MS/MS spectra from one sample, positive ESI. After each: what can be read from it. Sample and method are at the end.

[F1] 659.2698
> m/z:572.2613 height:1.00
> m/z:599.2482 height:0.48 ann:C33H35N4O7+
> m/z:500.2401 height:0.46
> m/z:485.2175 height:0.41 ann:C28H29N4O4+
> m/z:527.2685 height:0.37
> m/z:555.2583 height:0.35
> m/z:499.2328 height:0.35
> m/z:537.2490 height:0.33 ann:C32H33N4O4+
> m/z:573.2650 height:0.32
> m/z:404.1957 height:0.30 ann:C24H26N3O3+
Interpretation: C35H39N4O9+; most likely C35H38N4O9 as [M+H]+. No structure assigned. Estimated probability 0.76. It comes off at 16.7 min.

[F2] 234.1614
> m/z:234.1608 height:1.00 ann:C12H25ClNO+ precursor
> m/z:163.1480 height:0.46
> m/z:83.0853 height:0.33 ann:C6H11+
> m/z:97.1009 height:0.31 ann:C7H13+
> m/z:222.0461 height:0.28
> m/z:198.1848 height:0.24 ann:C12H24NO+
> m/z:190.0415 height:0.21
> m/z:181.1586 height:0.21
> m/z:214.0414 height:0.18
> m/z:100.0754 height:0.18 ann:C5H10NO+
Interpretation: Ion formula probably C12H25ClNO+. Estimated probability 0.79. It comes off at 16.8 min.

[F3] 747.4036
> m/z:330.1784 height:1.00 ann:C16H25N3NaO3+
> m/z:477.2470 height:0.40
> m/z:634.3188 height:0.33 ann:C32H45N5NaO7+
> m/z:523.2520 height:0.26 ann:C26H36N4NaO6+
> m/z:616.3085 height:0.25 ann:C32H43N5NaO6+
> m/z:590.3297 height:0.22 ann:C31H45N5NaO5+
> m/z:560.3176 height:0.16 ann:C29H47NNaO8+
> m/z:588.3120 height:0.11 ann:C28H45N4NaO8+•
> m/z:463.2311 height:0.08
> m/z:478.2549 height:0.08
Interpretation: C38H56N6NaO8+; most likely C38H56N6O8 as [M+Na]+. No structure assigned. Estimated probability 0.83. It comes off at 17.4 min.

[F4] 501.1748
> m/z:149.0230 height:1.00 ann:C8H5O3+
> m/z:341.0645 height:0.41 ann:C18H13O7+
> m/z:189.0544 height:0.27 ann:C11H9O3+
> m/z:193.0492 height:0.25 ann:C10H9O4+
> m/z:371.2208 height:0.20
> m/z:427.2466 height:0.14
> m/z:429.2807 height:0.12
> m/z:233.0808 height:0.07 ann:C13H13O4+
> m/z:175.1092 height:0.06
> m/z:109.0642 height:0.06 ann:C7H9O+
Interpretation: Ion formula probably C26H29O10+. Estimated probability 0.66. It comes off at 17.1 min.

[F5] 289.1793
> m/z:274.0983 height:1.00
> m/z:173.0956 height:0.47 ann:C12H13O+
> m/z:229.1581 height:0.38 ann:C16H21O+
> m/z:271.1114 height:0.37
> m/z:187.1115 height:0.28 ann:C13H15O+
> m/z:233.1159 height:0.22 ann:C14H17O3+
> m/z:289.1798 height:0.21 ann:C18H25O3+ precursor
> m/z:145.1007 height:0.16 ann:C11H13+
> m/z:159.0799 height:0.15 ann:C11H11O+
> m/z:247.1317 height:0.13 ann:C15H19O3+
Interpretation: Composition C18H25O3+; not identified further. Estimated probability 0.99. It comes off at 17.6 min.

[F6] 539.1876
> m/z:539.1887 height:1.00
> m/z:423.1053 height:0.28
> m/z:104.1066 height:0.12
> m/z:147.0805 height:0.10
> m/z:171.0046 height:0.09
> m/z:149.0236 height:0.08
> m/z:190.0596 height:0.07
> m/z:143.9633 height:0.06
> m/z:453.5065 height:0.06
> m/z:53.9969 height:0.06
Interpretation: Composition C27H32NaO10+; not identified further. This scan alone may not settle the call. It comes off at 16.9 min.

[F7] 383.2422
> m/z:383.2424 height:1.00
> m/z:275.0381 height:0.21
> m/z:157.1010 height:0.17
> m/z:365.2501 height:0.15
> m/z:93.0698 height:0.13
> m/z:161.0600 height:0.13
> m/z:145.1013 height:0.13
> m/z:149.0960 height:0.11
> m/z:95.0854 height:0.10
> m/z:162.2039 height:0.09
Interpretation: Ion formula probably C21H35O6+. This scan alone may not settle the call. It comes off at 17.8 min.

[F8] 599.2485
> m/z:537.2490 height:1.00 ann:C32H33N4O4+
> m/z:599.2487 height:0.92 ann:C33H35N4O7+ precursor
> m/z:555.2589 height:0.80 ann:C32H35N4O5+
> m/z:506.2301 height:0.27
> m/z:486.2258 height:0.26 ann:C30H32NO5+
> m/z:571.2538 height:0.22 ann:C32H35N4O6+
> m/z:538.2518 height:0.22
> m/z:526.2190 height:0.22 ann:C30H30N4O5+•
> m/z:125.0958 height:0.18 ann:C8H13O+
> m/z:539.2305 height:0.16
Interpretation: C33H35N4O7+; most likely C33H34N4O7 as [M+H]+. No structure assigned. Estimated probability 0.76. It comes off at 18.4 min.

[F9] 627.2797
> m/z:554.2518 height:1.00 ann:C34H36NO6+
> m/z:583.2903 height:0.56 ann:C34H39N4O5+
> m/z:481.2213 height:0.30
> m/z:581.2773 height:0.29
> m/z:627.2797 height:0.29 ann:C35H39N4O7+ precursor
> m/z:553.2895 height:0.22
> m/z:510.2635 height:0.17 ann:C33H36NO4+
> m/z:567.2587 height:0.16 ann:C33H35N4O5+
> m/z:437.2345 height:0.15 ann:C30H31NO2+•
> m/z:467.2083 height:0.14 ann:C30H29NO4+•
Interpretation: C35H39N4O7+; most likely C35H38N4O7 as [M+H]+. No structure assigned. Estimated probability 0.75. It comes off at 16.2 min.

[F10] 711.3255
> m/z:135.0802 height:1.00 ann:C9H11O+
> m/z:234.1118 height:0.94 ann:C13H16NO3+
> m/z:173.0959 height:0.37 ann:C12H13O+
> m/z:290.1382 height:0.21 ann:C16H20NO4+
> m/z:384.1778 height:0.13 ann:C19H28O8+•
> m/z:156.0659 height:0.10 ann:C7H10NO3+
> m/z:161.0963 height:0.10 ann:C11H13O+
> m/z:250.1070 height:0.09 ann:C13H16NO4+
> m/z:107.0489 height:0.08 ann:C7H7O+
> m/z:483.2126 height:0.08 ann:C26H31N2O7+
Interpretation: Ion formula probably C41H47N2O9+. Estimated probability 0.71. It comes off at 17.6 min.

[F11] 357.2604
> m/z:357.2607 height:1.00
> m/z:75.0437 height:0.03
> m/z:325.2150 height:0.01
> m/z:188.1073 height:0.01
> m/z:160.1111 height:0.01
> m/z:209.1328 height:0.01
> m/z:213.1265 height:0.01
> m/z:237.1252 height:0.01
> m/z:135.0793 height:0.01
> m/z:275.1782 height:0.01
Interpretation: Composition C18H38NaO5+; not identified further. This ion alone may not settle the call. It comes off at 18.4 min.

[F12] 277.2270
> m/z:235.1803 height:1.00 ann:C14H23N2O+
> m/z:193.1335 height:0.48 ann:C11H17N2O+
> m/z:277.2273 height:0.27 ann:C17H29N2O+ precursor
> m/z:74.0962 height:0.26 ann:C4H12N+
> m/z:100.0755 height:0.26 ann:C5H10NO+
> m/z:189.0729 height:0.02
> m/z:162.0996 height:0.02
> m/z:161.0957 height:0.02
> m/z:218.1620 height:0.02
Interpretation: Tentatively 3-[2,6-di(propan-2-yl)phenyl]-1,1-diethylurea, CCN(CC)C(=O)Nc1c(C(C)C)cccc1C(C)C (C17H28N2O, [M+H]+). Likely class: Benzene and substituted derivatives. Estimated probability 0.66. It comes off at 16.9 min.
Chance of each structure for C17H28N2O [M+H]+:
66% 3-[2,6-di(propan-2-yl)phenyl]-1,1-diethylurea, CCN(CC)C(=O)Nc1c(C(C)C)cccc1C(C)C
34% none of these

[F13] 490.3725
> m/z:104.1067 height:1.00 ann:C5H14NO+
> m/z:490.3735 height:0.44 ann:C26H52NO7+ precursor
> m/z:132.1017 height:0.27 ann:C6H14NO2+
> m/z:86.0959 height:0.04
Interpretation: Likely LDGCC 16:0, CCCCCCCCCCCCCCCC(=O)OCC(O)COC(OCC[N+](C)(C)C)C(=O)[O-] or a close isomer (C26H51NO7, [M+H]+). Estimated probability 0.84. It comes off at 17.8 min.
Chance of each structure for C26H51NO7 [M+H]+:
84% LDGCC 16:0, CCCCCCCCCCCCCCCC(=O)OCC(O)COC(OCC[N+](C)(C)C)C(=O)[O-]
16% none of these

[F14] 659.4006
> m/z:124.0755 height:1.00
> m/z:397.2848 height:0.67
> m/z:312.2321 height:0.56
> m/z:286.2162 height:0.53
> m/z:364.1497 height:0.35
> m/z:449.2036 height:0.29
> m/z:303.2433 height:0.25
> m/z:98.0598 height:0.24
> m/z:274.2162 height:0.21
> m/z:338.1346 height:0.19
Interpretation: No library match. No formula scored well. Low-mass fragments fit 124.0755 C7H10NO+, 98.0598 C5H8NO+. It comes off at 17.3 min.

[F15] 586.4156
> m/z:145.0856 height:1.00 ann:C7H13O3+
> m/z:73.0645 height:0.94 ann:C4H9O+
> m/z:87.0438 height:0.14 ann:C4H7O2+
> m/z:59.0490 height:0.06 ann:C3H7O+
> m/z:531.5294 height:0.05
> m/z:494.5688 height:0.04
> m/z:322.1763 height:0.04
> m/z:186.8572 height:0.04
> m/z:535.1084 height:0.04
> m/z:130.9600 height:0.04
Interpretation: C28H60NO11+; most likely C28H56O11 as [M+NH4]+. No structure assigned. Estimated probability 0.75. It comes off at 16.9 min.

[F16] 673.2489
> m/z:586.2408 height:1.00
> m/z:499.1965 height:0.47
> m/z:541.2451 height:0.46 ann:C33H35NO6+•
> m/z:551.2280 height:0.46 ann:C32H31N4O5+
> m/z:513.2090 height:0.44 ann:C26H31N3O8+•
> m/z:268.1154 height:0.36
> m/z:613.2284 height:0.36 ann:C33H33N4O8+
> m/z:569.2386 height:0.35 ann:C32H33N4O6+
> m/z:285.1229 height:0.35 ann:C16H17N2O3+
> m/z:514.2227 height:0.32 ann:C31H32NO6+
Interpretation: C35H37N4O10+; most likely C35H36N4O10 as [M+H]+. No structure assigned. Estimated probability 0.80. It comes off at 16.2 min.

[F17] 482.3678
> m/z:57.0332 height:1.00 ann:C3H5O+
> m/z:157.1221 height:0.82 ann:C9H17O2+
> m/z:115.0751 height:0.70 ann:C6H11O2+
> m/z:99.0803 height:0.42 ann:C6H11O+
> m/z:59.0489 height:0.38 ann:C3H7O+
> m/z:81.0695 height:0.24 ann:C6H9+
> m/z:423.1768 height:0.19
> m/z:117.0911 height:0.19 ann:C6H13O2+
> m/z:467.2393 height:0.16
> m/z:454.2267 height:0.15
Interpretation: C24H52NO8+; most likely C24H48O8 as [M+NH4]+. No structure assigned. Likely class: Organooxygen compounds. Estimated probability 0.86. It comes off at 16.6 min.
Chance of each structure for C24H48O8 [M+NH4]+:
22% C=CCOCC(C)OCC(C)OCC(C)OCC(C)OCC(C)OCC(C)OCC(C)O (in silico)
78% none of these

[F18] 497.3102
> m/z:109.1009 height:1.00 ann:C8H13+
> m/z:193.1590 height:0.45 ann:C13H21O+
> m/z:95.0488 height:0.30 ann:C6H7O+
> m/z:151.1117 height:0.27 ann:C10H15O+
> m/z:93.0696 height:0.24 ann:C7H9+
> m/z:121.1008 height:0.22 ann:C9H13+
> m/z:107.0853 height:0.22 ann:C8H11+
> m/z:145.1004 height:0.21 ann:C11H13+
> m/z:123.1169 height:0.19 ann:C9H15+
> m/z:109.0647 height:0.19 ann:C7H9O+
Interpretation: C27H45O8+; most likely C27H44O8 as [M+H]+. No structure assigned. Estimated probability 0.82. It comes off at 16.4 min.

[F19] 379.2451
> m/z:379.2451 height:1.00 ann:C20H36NaO5+ precursor
> m/z:321.2032 height:0.92 ann:C17H30NaO4+
> m/z:253.1407 height:0.12 ann:C12H22NaO4+
> m/z:361.2352 height:0.09 ann:C20H34NaO4+
> m/z:303.1933 height:0.06 ann:C17H28NaO3+
> m/z:195.0990 height:0.05 ann:C9H16NaO3+
> m/z:235.1305 height:0.02
Interpretation: C20H36NaO5+; most likely C20H36O5 as [M+Na]+. No structure assigned. Estimated probability 0.79. It comes off at 17.0 min.

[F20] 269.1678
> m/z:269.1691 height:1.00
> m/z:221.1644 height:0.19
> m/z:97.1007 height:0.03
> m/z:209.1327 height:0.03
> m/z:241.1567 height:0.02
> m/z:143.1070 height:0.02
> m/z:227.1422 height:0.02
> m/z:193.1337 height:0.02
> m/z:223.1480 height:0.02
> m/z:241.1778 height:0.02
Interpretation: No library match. No formula scored well. Losses from the precursor: CH4S to 221.1644. Low-mass fragments fit 97.1007 C7H13+. It comes off at 16.8 min.

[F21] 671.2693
> m/z:267.1128 height:1.00 ann:C16H15N2O2+
> m/z:254.1050 height:0.35 ann:C15H14N2O2+•
> m/z:285.1224 height:0.29 ann:C16H17N2O3+
> m/z:284.1154 height:0.29 ann:C16H16N2O3+•
> m/z:339.0974 height:0.16 ann:C18H15N2O5+
> m/z:212.1072 height:0.10 ann:C14H14NO+
> m/z:353.1131 height:0.08 ann:C19H17N2O5+
> m/z:239.1172 height:0.08 ann:C15H15N2O+
> m/z:241.1337 height:0.08 ann:C15H17N2O+
> m/z:238.1104 height:0.05
Interpretation: Ion formula probably C36H39N4O9+. Estimated probability 0.58. It comes off at 16.5 min.

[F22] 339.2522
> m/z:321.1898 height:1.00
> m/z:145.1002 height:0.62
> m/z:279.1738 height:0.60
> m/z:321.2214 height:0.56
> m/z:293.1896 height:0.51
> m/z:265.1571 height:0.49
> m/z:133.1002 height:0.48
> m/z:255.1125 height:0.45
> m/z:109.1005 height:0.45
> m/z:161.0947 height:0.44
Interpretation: Ion formula probably C20H35O4+. It comes off at 17.0 min.

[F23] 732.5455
> m/z:59.0489 height:1.00 ann:C3H7O+
> m/z:117.0909 height:0.57 ann:C6H13O2+
> m/z:115.0752 height:0.10 ann:C6H11O2+
> m/z:175.1318 height:0.10 ann:C9H19O3+
> m/z:57.0334 height:0.09 ann:C3H5O+
> m/z:155.8888 height:0.07
> m/z:584.9851 height:0.06
> m/z:260.1569 height:0.06
> m/z:119.9855 height:0.06
> m/z:106.0023 height:0.06
Interpretation: [M+NH4]+ of C36H74O13, probably PPG (12), CC(O)COC(C)COC(C)COC(C)COC(C)COC(C)COC(C)COC(C)COC(C)COC(C)COC(C)COC(C)CO. This scan alone may not settle the call. Estimated probability 0.78. It comes off at 17.5 min.
Chance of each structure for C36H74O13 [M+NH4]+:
78% PPG (12), CC(O)COC(C)COC(C)COC(C)COC(C)COC(C)COC(C)COC(C)COC(C)COC(C)COC(C)COC(C)CO
22% none of these

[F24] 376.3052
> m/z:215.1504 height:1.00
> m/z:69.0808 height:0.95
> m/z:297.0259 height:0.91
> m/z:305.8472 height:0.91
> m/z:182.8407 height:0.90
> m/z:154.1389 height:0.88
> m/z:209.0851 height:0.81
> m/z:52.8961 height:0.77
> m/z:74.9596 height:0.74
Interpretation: Composition C20H42NO5+; not identified further. This scan alone may not settle the call. It comes off at 16.5 min.

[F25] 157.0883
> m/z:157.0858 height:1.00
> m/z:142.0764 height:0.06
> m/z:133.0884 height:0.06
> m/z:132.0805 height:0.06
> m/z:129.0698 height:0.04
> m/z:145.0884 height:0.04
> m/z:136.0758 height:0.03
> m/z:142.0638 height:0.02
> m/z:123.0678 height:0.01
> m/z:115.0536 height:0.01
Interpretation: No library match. No formula scored well. Low-mass fragments fit 129.0698 C10H9+, 115.0536 C9H7+. It comes off at 16.6 min.

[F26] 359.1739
> m/z:253.0970 height:1.00 ann:C15H13N2O2+
> m/z:359.1750 height:0.91 ann:C23H23N2O2+ precursor
> m/z:268.1204 height:0.11 ann:C16H16N2O2+•
> m/z:327.1490 height:0.09 ann:C22H19N2O+
> m/z:235.0865 height:0.07 ann:C15H11N2O+
> m/z:249.1023 height:0.07 ann:C16H13N2O+
> m/z:267.1133 height:0.04
> m/z:91.0540 height:0.03
> m/z:236.0947 height:0.03
Interpretation: C23H23N2O2+; most likely C23H22N2O2 as [M+H]+. No structure assigned. Estimated probability 0.88. It comes off at 17.2 min.

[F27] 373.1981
> m/z:373.1990 height:1.00 ann:C20H30NaO5+ precursor
> m/z:283.2628 height:0.04
> m/z:135.0804 height:0.03 ann:C9H11O+
> m/z:121.1013 height:0.02 ann:C9H13+
> m/z:107.0853 height:0.02 ann:C8H11+
> m/z:360.0009 height:0.02
> m/z:145.1016 height:0.02 ann:C11H13+
> m/z:187.1112 height:0.02 ann:C13H15O+
> m/z:175.1112 height:0.02 ann:C12H15O+
> m/z:295.1674 height:0.02
Interpretation: Ion formula probably C20H30NaO5+. Estimated probability 0.68. It comes off at 17.6 min.
Chance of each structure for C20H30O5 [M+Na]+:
12% CC(C)(O)C1=CC23CCC4C(C)(C(=O)O)CCCC4(C)C2CC1OO3
88% none of these

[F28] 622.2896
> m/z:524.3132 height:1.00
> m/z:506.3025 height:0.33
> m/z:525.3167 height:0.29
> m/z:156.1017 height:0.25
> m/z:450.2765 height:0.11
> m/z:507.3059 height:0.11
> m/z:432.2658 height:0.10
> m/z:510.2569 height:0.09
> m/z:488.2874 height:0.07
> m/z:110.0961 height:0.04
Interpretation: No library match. No formula scored well. Losses from the precursor: H3PO4 to 524.3132. Low-mass fragments fit 156.1017 C8H14NO2+. It comes off at 18.1 min.

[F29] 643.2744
> m/z:584.2615 height:1.00
> m/z:643.2737 height:0.55 ann:C35H39N4O8+ precursor
> m/z:525.2482 height:0.40
> m/z:585.2638 height:0.21
> m/z:553.2436 height:0.18 ann:C32H33N4O5+
> m/z:511.2319 height:0.14
> m/z:523.2341 height:0.12
> m/z:524.2401 height:0.11
> m/z:583.2543 height:0.10 ann:C33H35N4O6+
> m/z:512.2397 height:0.10
Interpretation: C35H39N4O8+; most likely C35H38N4O8 as [M+H]+. No structure assigned. Likely class: Tetrapyrroles and derivatives. Estimated probability 0.80. It comes off at 17.6 min.

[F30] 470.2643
> m/z:120.0806 height:1.00 ann:C8H10N+
> m/z:214.1224 height:0.17 ann:C14H16NO+
> m/z:72.0805 height:0.12 ann:C4H10N+
> m/z:242.1172 height:0.07 ann:C15H16NO2+
> m/z:184.1332 height:0.06 ann:C10H18NO2+
> m/z:259.1440 height:0.05 ann:C15H19N2O2+
> m/z:140.0706 height:0.03
Interpretation: Ion formula probably C26H36N3O5+. Estimated probability 0.69. It comes off at 18.0 min.

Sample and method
Source given for the study: environmental samples
Instrument: Q Exactive
Preparation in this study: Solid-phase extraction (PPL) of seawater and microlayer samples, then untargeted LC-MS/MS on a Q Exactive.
Extract: solid-phase extraction (PPL)
Setting: seaspray mesocosm
Material: dissolved organic matter
Dataset: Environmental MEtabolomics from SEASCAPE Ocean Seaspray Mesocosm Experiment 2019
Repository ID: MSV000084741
